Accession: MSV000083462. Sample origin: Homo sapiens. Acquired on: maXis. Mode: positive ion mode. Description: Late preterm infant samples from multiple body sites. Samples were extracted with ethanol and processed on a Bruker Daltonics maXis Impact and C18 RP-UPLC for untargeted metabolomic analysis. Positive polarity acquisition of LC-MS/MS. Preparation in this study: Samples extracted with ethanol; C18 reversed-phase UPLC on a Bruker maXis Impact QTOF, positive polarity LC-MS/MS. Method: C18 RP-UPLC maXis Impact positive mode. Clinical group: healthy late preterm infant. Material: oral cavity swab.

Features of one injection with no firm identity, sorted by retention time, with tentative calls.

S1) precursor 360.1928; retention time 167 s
strong (>30%): 105.033 [C7H5O+] 163.075 [C10H11O2+] 247.111 [C10H19N2O3S+]
medium (5-30%): 70.065 [C4H8N+] 86.098 [C5H12N+] 150.057 [C5H12NO2S+] 248.111
weak (<5%): 98.060 106.036 151.056 153.102 [C8H13N2O+] 164.080 183.148 [C10H19N2O+] 215.027 249.109 285.066 360.193 [precursor]
Result: Tentative composition C16H30N3O4S+. A better scan would help confirm this. (p = 0.61)

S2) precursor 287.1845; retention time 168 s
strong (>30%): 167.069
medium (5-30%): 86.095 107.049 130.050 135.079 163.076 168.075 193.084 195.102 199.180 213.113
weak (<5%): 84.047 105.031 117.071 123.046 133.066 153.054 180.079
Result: Small ions: 86.095 C5H12N+.

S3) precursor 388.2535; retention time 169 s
strong (>30%): 89.060 [C4H9O2+] 133.086 [C6H13O3+]
medium (5-30%): 110.071 177.111 [C8H17O4+] 371.228 [C16H35O9+]
weak (<5%): 87.042 90.063 105.035 107.071 134.091 175.120 178.117 188.091 215.024 221.140 235.144 251.150 283.166
Result: [M+NH4]+ of C16H34O9, probably Octaethylene glycol, OCCOCCOCCOCCOCCOCCOCCOCCO. (p = 0.87).
Chance of each structure for C16H34O9 [M+NH4]+: Octaethylene glycol, OCCOCCOCCOCCOCCOCCOCCOCCO: 87%; not listed: 13%
